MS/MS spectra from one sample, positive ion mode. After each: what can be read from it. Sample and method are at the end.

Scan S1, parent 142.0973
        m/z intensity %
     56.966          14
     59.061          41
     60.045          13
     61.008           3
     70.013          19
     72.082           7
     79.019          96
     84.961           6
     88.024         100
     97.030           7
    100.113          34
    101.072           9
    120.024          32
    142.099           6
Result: Ion C6H12N3O+, likely [M+H]+ of C6H11N3O; structure open. Much of the strong signal is not assigned to this ion. It comes off at 6.6 min.

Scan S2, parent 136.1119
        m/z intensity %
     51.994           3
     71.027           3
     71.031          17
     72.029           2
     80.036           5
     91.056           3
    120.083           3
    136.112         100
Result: The ion is C9H14N+. It comes off at 6.6 min.

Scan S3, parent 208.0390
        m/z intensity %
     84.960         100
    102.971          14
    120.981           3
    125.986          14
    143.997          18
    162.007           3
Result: Probably not a sample metabolite as such: calcium adduct ion, CaC7H10N3O2+. Confidence 0.80. It comes off at 6.6 min.

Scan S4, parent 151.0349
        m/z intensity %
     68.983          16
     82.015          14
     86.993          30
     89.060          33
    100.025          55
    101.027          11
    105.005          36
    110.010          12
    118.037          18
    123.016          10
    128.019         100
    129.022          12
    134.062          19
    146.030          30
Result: Probably not a sample metabolite as such: magnesium adduct ion, MgC5H7N2O2+. Confidence 0.79. It comes off at 6.6 min.

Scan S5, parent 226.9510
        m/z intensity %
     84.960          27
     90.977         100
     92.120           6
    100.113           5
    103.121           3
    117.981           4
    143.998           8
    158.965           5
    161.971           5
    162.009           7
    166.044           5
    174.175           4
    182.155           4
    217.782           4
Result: Likely inorganic or metal-containing ion. Confidence 0.80. It comes off at 6.6 min.

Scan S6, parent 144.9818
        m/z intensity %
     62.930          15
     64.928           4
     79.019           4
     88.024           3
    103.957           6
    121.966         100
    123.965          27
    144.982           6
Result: Likely inorganic or metal-containing ion. Confidence 0.80. It comes off at 6.6 min.

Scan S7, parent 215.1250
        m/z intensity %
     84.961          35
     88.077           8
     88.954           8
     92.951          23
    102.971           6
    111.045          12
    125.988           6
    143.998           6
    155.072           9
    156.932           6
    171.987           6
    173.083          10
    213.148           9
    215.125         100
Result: Unknown. It comes off at 6.6 min.

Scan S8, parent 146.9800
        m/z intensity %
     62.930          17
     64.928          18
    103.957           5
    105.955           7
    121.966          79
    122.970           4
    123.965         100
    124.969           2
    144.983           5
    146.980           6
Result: Likely inorganic or metal-containing ion. Confidence 0.80. It comes off at 6.6 min.

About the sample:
Study organism: Law enforcement seizures, Powder
Material: seized new psychoactive substance powder dissolved in methanol
Extract: methanol
Dataset: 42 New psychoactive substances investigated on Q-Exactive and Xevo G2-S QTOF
